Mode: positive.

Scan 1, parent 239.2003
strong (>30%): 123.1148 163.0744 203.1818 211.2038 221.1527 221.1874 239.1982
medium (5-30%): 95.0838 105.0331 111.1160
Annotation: By mass alone: 111.1160 C8H15+. Eluted at 5.1 min.

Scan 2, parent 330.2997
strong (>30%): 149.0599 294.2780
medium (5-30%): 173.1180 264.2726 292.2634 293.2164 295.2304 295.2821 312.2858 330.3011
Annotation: The ion is C19H40NO3+. Eluted at 5.3 min.

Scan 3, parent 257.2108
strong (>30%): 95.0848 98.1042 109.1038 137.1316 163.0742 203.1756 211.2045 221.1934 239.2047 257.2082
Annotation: The ion is C15H29O3+. Eluted at 5.8 min.

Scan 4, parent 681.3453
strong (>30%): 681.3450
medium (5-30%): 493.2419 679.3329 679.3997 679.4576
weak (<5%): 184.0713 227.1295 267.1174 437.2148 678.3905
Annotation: Best ion formula, uncertain: C33H54NaO13+. This ion alone may not settle the call. Eluted at 5.5 min.

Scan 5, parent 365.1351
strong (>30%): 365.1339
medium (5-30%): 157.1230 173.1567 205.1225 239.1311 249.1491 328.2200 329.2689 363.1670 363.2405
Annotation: Best ion formula, uncertain: C20H22NaO5+. A better scan would help confirm this. Eluted at 6.0 min.

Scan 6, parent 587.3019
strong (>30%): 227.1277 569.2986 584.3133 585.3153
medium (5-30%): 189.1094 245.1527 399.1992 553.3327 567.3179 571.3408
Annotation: Not annotated. Eluted at 5.2 min.

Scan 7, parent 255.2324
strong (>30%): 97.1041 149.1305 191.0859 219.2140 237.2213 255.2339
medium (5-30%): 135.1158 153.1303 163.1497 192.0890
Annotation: The ion is C16H31O2+. Much of the strong signal is not assigned to this ion. Eluted at 6.0 min.

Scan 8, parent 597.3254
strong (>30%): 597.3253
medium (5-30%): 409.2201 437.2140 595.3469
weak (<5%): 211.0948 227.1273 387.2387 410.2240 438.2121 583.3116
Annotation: The ion is C29H50NaO11+. Class: Glycerolipids. Confidence 0.98. Eluted at 5.4 min.
Peaks:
m/z 597.3253 C29H50NaO11+ precursor
m/z 583.3116 C28H48NaO11+ (CH2 lost)
m/z 437.2140 C21H34NaO8+
m/z 387.2387 C20H35O7+
m/z 227.1273 C12H19O4+

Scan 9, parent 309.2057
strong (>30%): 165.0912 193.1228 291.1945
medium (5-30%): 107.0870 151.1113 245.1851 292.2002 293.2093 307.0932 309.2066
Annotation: Tentatively the lipid FA 18:4;O2 (C18H28O4, [M+H]+). Confidence 0.58. Eluted at 6.0 min.
Peaks:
m/z 309.2066 C18H29O4+ precursor
m/z 291.1945 C18H27O3+ (H2O lost)
m/z 193.1228 C12H17O2+
m/z 165.0912 C10H13O2+
m/z 151.1113 C10H15O+

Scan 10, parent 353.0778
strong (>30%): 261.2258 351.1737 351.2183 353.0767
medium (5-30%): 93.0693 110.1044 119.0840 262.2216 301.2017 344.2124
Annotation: By mass alone: 93.0693 C7H9+. Eluted at 5.7 min.

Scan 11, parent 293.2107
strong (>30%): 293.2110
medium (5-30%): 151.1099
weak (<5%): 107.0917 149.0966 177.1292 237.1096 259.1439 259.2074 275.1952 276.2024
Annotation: Best ion formula, uncertain: C18H29O3+. Eluted at 5.9 min.

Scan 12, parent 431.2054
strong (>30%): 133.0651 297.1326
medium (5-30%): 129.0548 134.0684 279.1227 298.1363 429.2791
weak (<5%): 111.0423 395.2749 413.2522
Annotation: Best ion formula, uncertain: C24H31O7+. Confidence 0.67. Eluted at 5.1 min.
Peaks:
m/z 297.1326 C15H21O6+
m/z 279.1227 C15H19O5+
m/z 133.0651 C9H9O+
m/z 129.0548 C6H9O3+

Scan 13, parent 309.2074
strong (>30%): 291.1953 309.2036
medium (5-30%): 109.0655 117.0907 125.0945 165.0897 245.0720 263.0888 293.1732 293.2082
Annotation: Best ion formula, uncertain: C18H29O4+. Confidence 0.59. Eluted at 5.4 min.
Peaks:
m/z 293.1732 C17H25O4+ (CH4 lost)
m/z 291.1953 C18H27O3+ (H2O lost)
m/z 165.0897 C10H13O2+
m/z 117.0907 C6H13O2+
m/z 109.0655 C7H9O+

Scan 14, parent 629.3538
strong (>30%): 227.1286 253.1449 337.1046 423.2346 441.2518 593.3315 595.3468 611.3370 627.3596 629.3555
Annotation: Mass differences fit 2 H2O to 593.3315. Eluted at 5.8 min.

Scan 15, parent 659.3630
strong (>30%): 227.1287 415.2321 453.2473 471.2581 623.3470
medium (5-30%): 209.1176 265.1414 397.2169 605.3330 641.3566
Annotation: Ion C33H55O13+, likely [M+H]+ of C33H54O13; structure open. Confidence 0.70. Eluted at 5.3 min.
Peaks:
m/z 641.3566 C33H53O12+ (H2O lost)
m/z 623.3470 C33H51O11+ (2 H2O lost)
m/z 605.3330 C33H49O10+ (3 H2O lost)
m/z 471.2581 C24H39O9+
m/z 453.2473 C24H37O8+
m/z 415.2321 C21H35O8+
m/z 265.1414 C15H21O4+
m/z 227.1287 C12H19O4+
m/z 209.1176 C12H17O3+

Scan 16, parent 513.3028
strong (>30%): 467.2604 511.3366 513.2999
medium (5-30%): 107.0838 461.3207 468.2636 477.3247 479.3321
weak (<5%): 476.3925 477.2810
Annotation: Mass differences fit HCl to 477.3247, C2H6O to 467.2604. Eluted at 5.8 min.

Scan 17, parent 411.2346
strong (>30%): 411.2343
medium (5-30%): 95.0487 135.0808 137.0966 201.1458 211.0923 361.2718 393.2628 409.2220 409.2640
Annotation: The ion is C20H36NaO7+. This ion alone may not settle the call. Eluted at 5.7 min.

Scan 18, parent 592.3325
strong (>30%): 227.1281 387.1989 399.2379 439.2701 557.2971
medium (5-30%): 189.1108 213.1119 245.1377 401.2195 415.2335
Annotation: Best ion formula, uncertain: C28H50NO12+. Eluted at 5.1 min.
Peaks:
m/z 557.2971 C28H45O11+ (H2O + NH3 lost)
m/z 439.2701 C24H39O7+
m/z 415.2335 C21H35O8+
m/z 401.2195 C20H33O8+
m/z 399.2379 C21H35O7+
m/z 387.1989 C19H31O8+
m/z 245.1377 C12H21O5+
m/z 227.1281 C12H19O4+
m/z 213.1119 C11H17O4+
m/z 189.1108 C9H17O4+

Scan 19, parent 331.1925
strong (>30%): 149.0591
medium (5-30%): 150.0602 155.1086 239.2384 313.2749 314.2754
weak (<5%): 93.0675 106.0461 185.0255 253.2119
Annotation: Ion C20H27O4+, likely [M+H]+ of C20H26O4; structure open. A better scan would help confirm this. Confidence 0.80. Eluted at 6.0 min.
Peaks:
m/z 149.0591 C9H9O2+

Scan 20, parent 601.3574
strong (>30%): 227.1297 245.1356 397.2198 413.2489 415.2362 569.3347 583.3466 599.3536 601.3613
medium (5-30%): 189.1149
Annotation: Mass differences fit H2O to 583.3466, CH4O to 569.3347. Eluted at 5.9 min.

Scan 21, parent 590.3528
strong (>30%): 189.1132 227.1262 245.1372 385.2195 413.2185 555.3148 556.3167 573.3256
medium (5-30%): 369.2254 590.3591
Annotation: Best ion formula, uncertain: C29H52NO11+. Eluted at 5.2 min.
Peaks:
m/z 590.3591 C29H52NO11+ precursor
m/z 573.3256 C29H49O11+ (NH3 lost)
m/z 555.3148 C29H47O10+ (H2O + NH3 lost)
m/z 413.2185 C21H33O8+
m/z 385.2195 C20H33O7+
m/z 369.2254 C20H33O6+
m/z 245.1372 C12H21O5+
m/z 227.1262 C12H19O4+
m/z 189.1132 C9H17O4+

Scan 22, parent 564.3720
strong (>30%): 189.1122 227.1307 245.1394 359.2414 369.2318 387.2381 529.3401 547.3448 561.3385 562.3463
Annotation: The ion is C28H54NO10+. A better scan would help confirm this. Eluted at 5.3 min.

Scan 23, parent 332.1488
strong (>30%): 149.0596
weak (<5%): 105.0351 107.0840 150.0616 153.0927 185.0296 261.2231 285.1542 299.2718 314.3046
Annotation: The ion is C18H22NO5+. A better scan would help confirm this. Confidence 0.96. Eluted at 5.9 min.
Peaks:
m/z 149.0596 C9H9O2+

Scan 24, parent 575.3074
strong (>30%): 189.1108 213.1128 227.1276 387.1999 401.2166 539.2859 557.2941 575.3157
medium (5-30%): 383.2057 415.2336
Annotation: Best ion formula, uncertain: C28H47O12+. Eluted at 5.1 min.
Peaks:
m/z 557.2941 C28H45O11+ (H2O lost)
m/z 539.2859 C28H43O10+ (2 H2O lost)
m/z 415.2336 C21H35O8+
m/z 401.2166 C20H33O8+
m/z 387.1999 C19H31O8+
m/z 383.2057 C20H31O7+
m/z 227.1276 C12H19O4+
m/z 213.1128 C11H17O4+
m/z 189.1108 C9H17O4+

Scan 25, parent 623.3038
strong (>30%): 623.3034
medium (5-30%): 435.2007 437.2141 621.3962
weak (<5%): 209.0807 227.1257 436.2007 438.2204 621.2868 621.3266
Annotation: Best ion formula, uncertain: C30H48NaO12+. A better scan would help confirm this. Confidence 0.74. Eluted at 5.3 min.
Peaks:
m/z 623.3034 C30H48NaO12+ precursor
m/z 227.1257 C10H20NaO4+
m/z 209.0807 C11H13O4+

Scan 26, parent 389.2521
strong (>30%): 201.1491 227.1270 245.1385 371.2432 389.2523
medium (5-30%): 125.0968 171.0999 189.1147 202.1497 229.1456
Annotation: Best ion formula, uncertain: C20H37O7+. Eluted at 5.7 min.
Peaks:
m/z 371.2432 C20H35O6+ (H2O lost)
m/z 245.1385 C12H21O5+
m/z 227.1270 C12H19O4+
m/z 201.1491 C11H21O3+
m/z 125.0968 C8H13O+

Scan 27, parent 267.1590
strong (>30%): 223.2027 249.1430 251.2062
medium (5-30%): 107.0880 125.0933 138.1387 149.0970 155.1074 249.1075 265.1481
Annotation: By mass alone: 155.1074 C9H15O2+, 149.0970 C10H13O+. Eluted at 6.0 min.

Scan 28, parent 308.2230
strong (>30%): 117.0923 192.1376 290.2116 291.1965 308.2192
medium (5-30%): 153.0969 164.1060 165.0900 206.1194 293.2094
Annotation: Ion C18H30NO3+, likely [M+H]+ of C18H29NO3; structure open. Eluted at 5.9 min.

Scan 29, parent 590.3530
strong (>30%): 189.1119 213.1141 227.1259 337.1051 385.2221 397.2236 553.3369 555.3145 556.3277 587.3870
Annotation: Mass differences fit H2O + NH3 to 555.3145. Eluted at 5.7 min.

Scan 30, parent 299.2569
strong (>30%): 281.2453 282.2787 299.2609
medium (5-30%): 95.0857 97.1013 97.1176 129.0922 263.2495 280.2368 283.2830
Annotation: Best ion formula, uncertain: C18H35O3+. Much of the strong signal is not assigned to this ion. Eluted at 5.7 min.

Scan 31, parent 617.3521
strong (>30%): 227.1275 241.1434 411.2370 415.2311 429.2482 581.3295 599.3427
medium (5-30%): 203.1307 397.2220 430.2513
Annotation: Best ion formula, uncertain: C31H53O12+. Eluted at 5.7 min.
Peaks:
m/z 599.3427 C31H51O11+ (H2O lost)
m/z 581.3295 C31H49O10+ (2 H2O lost)
m/z 429.2482 C22H37O8+
m/z 415.2311 C21H35O8+
m/z 411.2370 C22H35O7+
m/z 397.2220 C21H33O7+
m/z 241.1434 C13H21O4+
m/z 227.1275 C12H19O4+

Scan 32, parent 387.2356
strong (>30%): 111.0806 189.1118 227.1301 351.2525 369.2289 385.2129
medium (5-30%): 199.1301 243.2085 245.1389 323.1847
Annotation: Unassigned. Eluted at 5.4 min.

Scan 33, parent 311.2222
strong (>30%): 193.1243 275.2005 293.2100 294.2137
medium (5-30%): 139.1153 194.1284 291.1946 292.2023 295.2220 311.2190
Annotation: Ion C18H31O4+, likely [M+H]+ of C18H30O4; structure open. Eluted at 6.0 min.

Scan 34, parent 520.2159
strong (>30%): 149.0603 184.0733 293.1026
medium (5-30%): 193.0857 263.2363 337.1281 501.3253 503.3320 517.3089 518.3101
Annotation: Candidate ion formulas, none certain: C26H34NO10+, score 0.30. Eluted at 5.8 min.

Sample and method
Source given for the study: Homo sapiens
Mass spectrometer: maXis
Preparation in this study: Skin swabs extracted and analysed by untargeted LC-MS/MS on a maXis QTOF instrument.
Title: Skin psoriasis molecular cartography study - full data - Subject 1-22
Keywords: Skin, Psoriasis
